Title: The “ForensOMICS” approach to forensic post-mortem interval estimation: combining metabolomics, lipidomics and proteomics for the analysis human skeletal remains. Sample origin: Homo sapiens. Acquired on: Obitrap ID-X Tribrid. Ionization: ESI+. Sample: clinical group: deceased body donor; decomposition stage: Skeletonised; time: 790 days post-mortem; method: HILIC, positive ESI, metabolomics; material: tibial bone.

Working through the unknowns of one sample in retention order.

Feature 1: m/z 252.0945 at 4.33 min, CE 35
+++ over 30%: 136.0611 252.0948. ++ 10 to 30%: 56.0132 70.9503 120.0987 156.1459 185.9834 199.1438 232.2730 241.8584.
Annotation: The ion is C9H15N3NaO4+. This ion alone may not settle the call.

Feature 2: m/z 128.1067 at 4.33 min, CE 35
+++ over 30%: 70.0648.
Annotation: Ion C7H14NO+, likely [M+H]+ of C7H13NO; structure open. This scan alone may not settle the call.
Assigned peaks: 70.0648 C4H8N+ loss of C3H6O
Structure candidates for C7H13NO [M+H]+, most likely first: 1-[(2R)-Pyrrolidin-2-yl]propan-2-one, CC(=O)CC1CCCN1 18%; other 82%

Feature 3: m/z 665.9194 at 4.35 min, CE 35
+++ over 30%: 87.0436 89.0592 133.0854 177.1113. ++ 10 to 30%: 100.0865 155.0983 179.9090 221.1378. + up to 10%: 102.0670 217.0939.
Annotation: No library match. Formula: undetermined. The spectrum may be mixed.

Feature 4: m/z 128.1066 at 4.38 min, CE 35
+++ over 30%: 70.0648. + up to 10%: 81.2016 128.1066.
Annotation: The ion is C7H14NO+. This scan alone may not settle the call.
Assigned peaks: 128.1066 precursor; 70.0648 C4H8N+ loss of C3H6O

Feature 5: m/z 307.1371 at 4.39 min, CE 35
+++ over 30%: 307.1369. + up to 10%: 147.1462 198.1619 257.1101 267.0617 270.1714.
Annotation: Tentative composition C12H20N4NaO4+. This scan alone may not settle the call.

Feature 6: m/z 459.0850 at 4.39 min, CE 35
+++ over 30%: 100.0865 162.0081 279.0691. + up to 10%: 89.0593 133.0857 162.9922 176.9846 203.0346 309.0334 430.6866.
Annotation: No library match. Formula: undetermined.

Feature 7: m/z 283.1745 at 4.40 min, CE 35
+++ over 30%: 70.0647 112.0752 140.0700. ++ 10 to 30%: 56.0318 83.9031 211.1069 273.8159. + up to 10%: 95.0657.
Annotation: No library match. Formula: undetermined.

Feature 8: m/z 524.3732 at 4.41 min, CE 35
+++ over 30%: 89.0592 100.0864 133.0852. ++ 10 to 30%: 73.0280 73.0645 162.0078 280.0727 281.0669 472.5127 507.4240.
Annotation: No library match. Formula: undetermined. The spectrum may be mixed.

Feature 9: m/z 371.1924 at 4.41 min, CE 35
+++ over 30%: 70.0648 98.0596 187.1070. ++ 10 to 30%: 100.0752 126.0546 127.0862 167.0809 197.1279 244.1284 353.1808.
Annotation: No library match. Formula candidates: C16H27N4O6+ 0.44. Neutral losses: H2O to 353.1808.

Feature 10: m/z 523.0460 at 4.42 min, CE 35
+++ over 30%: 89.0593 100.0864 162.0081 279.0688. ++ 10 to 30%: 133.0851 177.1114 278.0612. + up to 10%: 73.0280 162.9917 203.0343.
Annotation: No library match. Formula: undetermined. The spectrum may be mixed.

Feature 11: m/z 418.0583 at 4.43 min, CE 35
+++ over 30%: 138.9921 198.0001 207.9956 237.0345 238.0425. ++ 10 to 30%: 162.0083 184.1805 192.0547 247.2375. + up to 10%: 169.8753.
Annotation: Likely metal adduct ion.

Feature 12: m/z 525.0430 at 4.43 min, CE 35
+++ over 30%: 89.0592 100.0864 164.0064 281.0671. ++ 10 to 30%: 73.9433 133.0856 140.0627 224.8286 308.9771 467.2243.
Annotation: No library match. Formula: undetermined. The spectrum may be mixed.

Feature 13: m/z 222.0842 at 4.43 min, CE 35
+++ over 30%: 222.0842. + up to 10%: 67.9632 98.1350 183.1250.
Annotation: The ion is C8H13N3NaO3+. This ion alone may not settle the call.

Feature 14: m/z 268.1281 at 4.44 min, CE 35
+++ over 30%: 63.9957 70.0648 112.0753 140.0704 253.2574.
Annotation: Tentative composition C12H18N3O4+.
Assigned peaks: 140.0704 C7H10NO2+; 112.0753 C6H10NO+; 70.0648 C4H8N+

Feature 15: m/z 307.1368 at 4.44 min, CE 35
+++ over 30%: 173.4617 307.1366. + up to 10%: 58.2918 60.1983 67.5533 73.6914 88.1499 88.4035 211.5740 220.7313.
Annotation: Tentative composition C12H20N4NaO4+. This scan alone may not settle the call.
